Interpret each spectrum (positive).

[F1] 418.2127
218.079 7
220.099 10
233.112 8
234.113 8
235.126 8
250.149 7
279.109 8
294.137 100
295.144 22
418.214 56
Tentative composition C25H28N3O3+. This scan alone may not settle the call. RT 204 s.
Peak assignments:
220.099 = C12H14NO3+
234.113 = C13H16NO3+
235.126 = C16H15N2+
418.214 = C25H28N3O3+ precursor

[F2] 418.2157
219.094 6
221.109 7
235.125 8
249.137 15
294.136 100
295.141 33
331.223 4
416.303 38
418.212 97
Likely formula C25H27N3O3 ([M+H]+, ion C25H28N3O3+). This scan alone may not settle the call. RT 206 s.
Possible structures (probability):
0.07 Milveterol, O=CNc1cc(C(O)CNCCc2ccc(NCC(O)c3ccccc3)cc2)ccc1O as [M+H-H2O]+
0.05 CCc1cc(C(=O)OOCc2ccccc2)c(C)nc1-c1ccc2c(ccn2C)c1 as [M+NH4]+
0.88 something else
Peak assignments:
219.094 = C15H11N2+
221.109 = C15H13N2+
235.125 = C16H15N2+
418.212 = C25H28N3O3+ precursor

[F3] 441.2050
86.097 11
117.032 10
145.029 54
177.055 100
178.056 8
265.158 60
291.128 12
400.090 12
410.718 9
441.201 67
Likely Diferuloyl putrescine, COc1cc(C=CC(=O)NCCCCNC(=O)C=Cc2ccc(O)c(OC)c2)ccc1O or a close isomer (C24H28N2O6, [M+H]+). RT 208 s.
Possible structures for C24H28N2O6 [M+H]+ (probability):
0.43 Diferuloyl putrescine, COc1cc(C=CC(=O)NCCCCNC(=O)C=Cc2ccc(O)c(OC)c2)ccc1O
0.10 COc1ccc(C=CC(=O)NCCCCNC(=O)C=Cc2ccc(OC)c(O)c2)cc1O
0.04 COc1cc(C=CC(=O)N(CCCCN)C(=O)C=Cc2ccc(O)c(OC)c2)ccc1O
0.43 something else
Peak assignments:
86.097 = C5H12N+
145.029 = C9H5O2+
177.055 = C10H9O3+
441.201 = C24H29N2O6+ precursor

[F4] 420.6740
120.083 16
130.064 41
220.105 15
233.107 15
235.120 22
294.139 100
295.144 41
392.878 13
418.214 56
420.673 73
Not annotated. RT 209 s.

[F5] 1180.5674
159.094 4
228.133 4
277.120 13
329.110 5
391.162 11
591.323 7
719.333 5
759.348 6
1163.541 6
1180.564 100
Losses from the precursor: NH3 to 1163.541. RT 215 s.

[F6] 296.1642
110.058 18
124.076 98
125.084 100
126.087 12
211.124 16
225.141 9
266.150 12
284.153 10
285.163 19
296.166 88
Tentative composition C19H22NO2+. This scan alone may not settle the call. RT 215 s.
Peak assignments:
124.076 = C7H10NO+
296.166 = C19H22NO2+ precursor

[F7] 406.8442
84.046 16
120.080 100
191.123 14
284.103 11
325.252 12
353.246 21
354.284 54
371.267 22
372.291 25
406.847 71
By mass alone: 84.046 C4H6NO+. RT 216 s.

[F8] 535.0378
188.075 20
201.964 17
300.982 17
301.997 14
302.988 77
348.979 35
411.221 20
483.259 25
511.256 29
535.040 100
No annotation. RT 217 s.

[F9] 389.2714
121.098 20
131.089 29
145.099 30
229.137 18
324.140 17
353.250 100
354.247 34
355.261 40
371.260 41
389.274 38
Tentative composition C24H37O4+. RT 217 s.

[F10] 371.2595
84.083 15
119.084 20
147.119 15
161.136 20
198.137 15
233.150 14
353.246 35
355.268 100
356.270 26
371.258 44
Composition C24H35O3+; not identified further. Some main peaks are unassigned, so the spectrum may be mixed. RT 218 s.

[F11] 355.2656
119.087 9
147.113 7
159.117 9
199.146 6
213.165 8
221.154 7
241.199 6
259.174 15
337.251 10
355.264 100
Composition C24H35O2+; not identified further. This scan alone may not settle the call. RT 218 s.

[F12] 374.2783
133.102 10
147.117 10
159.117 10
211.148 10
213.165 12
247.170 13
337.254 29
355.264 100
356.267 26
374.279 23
Candidate ion formulas, none certain: C22H36N3O2+, score 0.60; C20H37N3NaO2+, score 0.10. Top candidate: [M+H]+ of C22H35N3O2. Under C22H36N3O2+: main product ions: 247.170 C16H23O2+, 213.165 C16H21+, 211.148 C16H19+, 159.117 C12H15+, 147.117 C11H15+, 133.102 C10H13+. RT 219 s.

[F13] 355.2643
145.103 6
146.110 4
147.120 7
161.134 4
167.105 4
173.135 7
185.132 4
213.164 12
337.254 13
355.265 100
Composition C24H35O2+; not identified further. RT 220 s.

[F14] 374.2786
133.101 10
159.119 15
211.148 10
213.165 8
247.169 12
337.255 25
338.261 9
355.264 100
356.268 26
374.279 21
Candidate ion formulas, none certain: C22H36N3O2+, score 0.65; C20H37N3NaO2+, score 0.11. Top candidate: [M+H]+ of C22H35N3O2. Under C22H36N3O2+: fragments: 338.261 C22H32N3+, 247.169 C16H23O2+, 213.165 C16H21+, 211.148 C16H19+, 159.119 C12H15+, 133.101 C10H13+. RT 220 s.

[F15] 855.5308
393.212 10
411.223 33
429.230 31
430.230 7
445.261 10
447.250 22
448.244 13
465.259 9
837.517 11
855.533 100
Losses from the precursor: H2O to 837.517. RT 220 s.

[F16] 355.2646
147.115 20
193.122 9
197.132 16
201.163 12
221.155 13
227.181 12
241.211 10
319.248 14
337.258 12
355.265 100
Composition C24H35O2+; not identified further. This scan alone may not settle the call. RT 221 s.

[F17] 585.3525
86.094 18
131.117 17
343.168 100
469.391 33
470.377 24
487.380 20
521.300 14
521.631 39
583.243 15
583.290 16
Tentative composition C27H53O13+. This scan alone may not settle the call. Some main peaks are unassigned, so the spectrum may be mixed. RT 224 s.

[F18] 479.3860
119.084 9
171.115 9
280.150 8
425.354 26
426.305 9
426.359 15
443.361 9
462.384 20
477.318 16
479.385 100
Tentative composition C28H51N2O4+. This scan alone may not settle the call. RT 225 s.

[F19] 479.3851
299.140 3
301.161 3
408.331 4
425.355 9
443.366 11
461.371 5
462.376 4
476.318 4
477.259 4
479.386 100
Tentatively Putrescine-CA, CC(CCC(=O)NCCCCN)C1CCC2C3C(O)CC4CC(O)CCC4(C)C3CC(O)C12C or a related isomer (C28H50N2O4, [M+H]+). RT 225 s.

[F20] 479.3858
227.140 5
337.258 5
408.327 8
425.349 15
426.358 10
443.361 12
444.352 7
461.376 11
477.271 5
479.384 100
Tentatively Putrescine-CA, CC(CCC(=O)NCCCCN)C1CCC2C3C(O)CC4CC(O)CCC4(C)C3CC(O)C12C or a related isomer (C28H50N2O4, [M+H]+). RT 227 s.
Possible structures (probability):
0.13 Putrescine-CA, CC(CCC(=O)NCCCCN)C1CCC2C3C(O)CC4CC(O)CCC4(C)C3CC(O)C12C as [M+H]+
0.11 CC(CCC(=O)NCCN(C)C)C1CCC2C3C(O)CC4CC(O)CCC4(C)C3CC(O)C12C as [M+H]+
0.05 CC(CCC(=O)NCCCCN)C1CCC2C3C(O)C(O)C4CC(O)CCC4(C)C3CCC12C as [M+H]+ (in silico)
0.05 CC(CCC(=O)NCC1CC1)C1CCC2C3C(O)CC4CC(O)CCC4(C)C3CC(O)C12C as [M+NH4]+
0.66 something else
Peak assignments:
227.140 = C11H19N2O3+
408.327 = C28H42NO+ (H9NO3 lost)
426.358 = C25H48NO4+ (C3H3N lost)
443.361 = C28H47N2O2+ (2 H2O lost)
444.352 = C28H46NO3+ (H2O + NH3 lost)
461.376 = C28H49N2O3+ (H2O lost)
479.384 = C28H51N2O4+ precursor

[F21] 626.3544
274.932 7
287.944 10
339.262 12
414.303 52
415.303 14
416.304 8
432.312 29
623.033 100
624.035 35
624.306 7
Tentative composition C32H52NO11+. Some main peaks are unassigned, so the spectrum may be mixed. RT 228 s.

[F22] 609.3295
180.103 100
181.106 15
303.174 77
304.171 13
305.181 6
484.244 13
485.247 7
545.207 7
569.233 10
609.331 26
Likely formula C33H44N4O7 ([M+H]+, ion C33H45N4O7+). RT 229 s.
Possible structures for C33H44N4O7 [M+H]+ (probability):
0.30 CCC1=C(C)C(Cc2[nH]c(Cc3[nH]c(CC4NC(=O)C(C)=C4CCO)c(C)c3CCC(=O)O)c(CCC(=O)O)c2C)NC1=O
0.04 CC=C1C(=O)NC(Cc2[nH]c(Cc3[nH]c(=CC4NC(=O)C(C)C4CC)c(=CO)c3CCC(=O)O)c(CCC(=O)O)c2C)C1C
0.04 CCC1C(=O)NC(Cc2[nH]c(Cc3[nH]c(C=C4NC(=O)C(C)C4CC)c(C)c3CCC(=O)O)c(CCC(=O)O)c2C)C1=CO
0.62 something else
Peak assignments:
180.103 = C10H14NO2+
304.171 = C21H22NO+
305.181 = C12H25N4O5+
484.244 = C26H34N3O6+
609.331 = C33H45N4O7+ precursor

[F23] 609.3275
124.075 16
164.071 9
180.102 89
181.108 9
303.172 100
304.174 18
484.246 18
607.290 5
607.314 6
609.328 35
Likely formula C33H44N4O7 ([M+H]+, ion C33H45N4O7+). RT 230 s.
Possible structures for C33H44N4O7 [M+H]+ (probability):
0.30 CCC1=C(C)C(Cc2[nH]c(Cc3[nH]c(CC4NC(=O)C(C)=C4CCO)c(C)c3CCC(=O)O)c(CCC(=O)O)c2C)NC1=O
0.04 CC=C1C(=O)NC(Cc2[nH]c(Cc3[nH]c(=CC4NC(=O)C(C)C4CC)c(=CO)c3CCC(=O)O)c(CCC(=O)O)c2C)C1C
0.04 CCC1C(=O)NC(Cc2[nH]c(Cc3[nH]c(C=C4NC(=O)C(C)C4CC)c(C)c3CCC(=O)O)c(CCC(=O)O)c2C)C1=CO
0.62 something else
Peak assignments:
164.071 = C9H10NO2+
180.102 = C10H14NO2+
303.172 = C17H23N2O3+
609.328 = C33H45N4O7+ precursor

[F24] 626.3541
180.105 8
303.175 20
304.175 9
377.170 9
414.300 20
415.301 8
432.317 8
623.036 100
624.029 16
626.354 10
Composition C32H52NO11+; not identified further. This scan alone may not settle the call. Some main peaks are unassigned, so the spectrum may be mixed. RT 230 s.

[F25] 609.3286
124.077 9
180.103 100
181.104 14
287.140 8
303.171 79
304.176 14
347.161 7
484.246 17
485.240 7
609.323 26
Likely formula C33H44N4O7 ([M+H]+, ion C33H45N4O7+). Class: Tetrapyrroles and derivatives. RT 231 s.
Possible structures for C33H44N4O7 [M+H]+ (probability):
0.30 CCC1=C(C)C(Cc2[nH]c(Cc3[nH]c(CC4NC(=O)C(C)=C4CCO)c(C)c3CCC(=O)O)c(CCC(=O)O)c2C)NC1=O
0.04 CC=C1C(=O)NC(Cc2[nH]c(Cc3[nH]c(=CC4NC(=O)C(C)C4CC)c(=CO)c3CCC(=O)O)c(CCC(=O)O)c2C)C1C
0.04 CCC1C(=O)NC(Cc2[nH]c(Cc3[nH]c(C=C4NC(=O)C(C)C4CC)c(C)c3CCC(=O)O)c(CCC(=O)O)c2C)C1=CO
0.62 something else
Peak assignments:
124.077 = C7H10NO+
180.103 = C10H14NO2+
287.140 = C16H19N2O3+
303.171 = C17H23N2O3+
485.240 = C25H33N4O6+

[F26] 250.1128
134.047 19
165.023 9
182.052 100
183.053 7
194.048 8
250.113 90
Tentative composition C11H16N5S+. This scan alone may not settle the call. RT 231 s.
Possible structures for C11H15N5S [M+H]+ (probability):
0.26 N-(3-methylbut-2-enyl)-2-methylsulfanyl-7H-purin-6-amine, CSc1nc(NCC=C(C)C)c2[nH]cnc2n1
0.74 something else
Peak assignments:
134.047 = C5H4N5+
165.023 = C6H5N4S+ (C5H11N lost)
182.052 = C6H8N5S+ (C5H8 lost)
250.113 = C11H16N5S+ precursor

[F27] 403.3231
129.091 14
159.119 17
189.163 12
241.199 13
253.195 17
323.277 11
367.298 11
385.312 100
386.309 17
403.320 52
Tentative composition C26H43O3+. Class: Steroids and steroid derivatives. RT 231 s.
Peak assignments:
129.091 = C7H13O2+
159.119 = C12H15+
189.163 = C14H21+
323.277 = C24H35+ (C2H8O3 lost)
385.312 = C26H41O2+ (H2O lost)
403.320 = C26H43O3+ precursor

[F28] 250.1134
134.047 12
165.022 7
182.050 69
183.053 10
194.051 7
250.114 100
Tentatively N-(3-methylbut-2-enyl)-2-methylsulfanyl-7H-purin-6-amine, CSc1nc(NCC=C(C)C)c2[nH]cnc2n1 (C11H15N5S, [M+H]+). This scan alone may not settle the call. RT 232 s.
Possible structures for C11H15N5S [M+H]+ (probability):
0.53 N-(3-methylbut-2-enyl)-2-methylsulfanyl-7H-purin-6-amine, CSc1nc(NCC=C(C)C)c2[nH]cnc2n1
0.47 something else
Peak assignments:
134.047 = C5H4N5+
165.022 = C6H5N4S+ (C5H11N lost)
182.050 = C6H8N5S+ (C5H8 lost)
194.051 = C7H8N5S+ (C4H8 lost)
250.114 = C11H16N5S+ precursor

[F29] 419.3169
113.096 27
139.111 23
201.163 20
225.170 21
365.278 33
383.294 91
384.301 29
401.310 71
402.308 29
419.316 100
Tentative composition C26H43O4+. RT 233 s.
Possible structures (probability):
0.19 CCC1C(=O)C2C3CCC(C(C)CCC(=O)O)C3(C)CCC2C2(C)CCC(O)CC12 as [M+H]+
0.11 CCC1C(O)C2C3CCC(C(C)CCC(=O)O)C3(C)CC(O)C2C2(C)CCC(O)CC12 as [M+H-H2O]+
0.05 CC(=O)C1CC(O)CC2CCC3C4CCC(C(C)CCC(=O)O)C4(C)CCC3C21C as [M+H]+
0.04 CC=C1C(O)C2C(CCC3(C)C(C(C)CCC(=O)O)CCC23)C2(C)CCC(O)CC12 as [M+H]+
0.61 something else
Peak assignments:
113.096 = C7H13O+
139.111 = C9H15O+
201.163 = C15H21+
383.294 = C26H39O2+ (2 H2O lost)
401.310 = C26H41O3+ (H2O lost)
419.316 = C26H43O4+ precursor

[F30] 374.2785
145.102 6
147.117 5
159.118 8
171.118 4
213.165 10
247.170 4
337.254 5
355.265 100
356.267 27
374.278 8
By mass alone: 159.118 C12H15+. Candidate ion formulas, none certain: C22H36N3O2+, score 0.20. RT 235 s.

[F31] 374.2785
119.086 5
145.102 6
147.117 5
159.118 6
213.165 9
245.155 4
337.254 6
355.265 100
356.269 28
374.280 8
Candidate ion formulas, none certain: C22H36N3O2+, score 0.66. Top candidate: [M+H]+ of C22H35N3O2. Under C22H36N3O2+: main product ions: 245.155 C16H21O2+, 213.165 C16H21+, 159.118 C12H15+, 147.117 C11H15+, 145.102 C11H13+, 119.086 C9H11+. RT 236 s.

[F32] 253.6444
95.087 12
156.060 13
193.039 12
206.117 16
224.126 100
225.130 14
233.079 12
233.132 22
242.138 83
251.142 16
No annotation. RT 237 s.

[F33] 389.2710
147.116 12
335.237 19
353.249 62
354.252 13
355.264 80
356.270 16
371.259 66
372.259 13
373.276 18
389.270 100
Composition C24H37O4+; not identified further. RT 239 s.

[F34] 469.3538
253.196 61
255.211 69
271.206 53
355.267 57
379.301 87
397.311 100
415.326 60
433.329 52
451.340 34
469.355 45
Likely formula C27H48O6 ([M+H]+, ion C27H49O6+). RT 240 s.
Peak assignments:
253.196 = C19H25+
255.211 = C19H27+
355.267 = C24H35O2+
379.301 = C27H39O+ (H10O5 lost)
397.311 = C27H41O2+ (H8O4 lost)
415.326 = C27H43O3+ (3 H2O lost)
451.340 = C27H47O5+ (H2O lost)
469.355 = C27H49O6+ precursor

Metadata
Organism: Homo sapiens
MS platform: impact
Sample metadata: clinical group: healthy; material: feces; method: C18 reverse phase, ESI positive, Maxis Impact HD; extract: ethanol-water (9:1); time: day 12
Dataset: Malawi Legume Study
Accession: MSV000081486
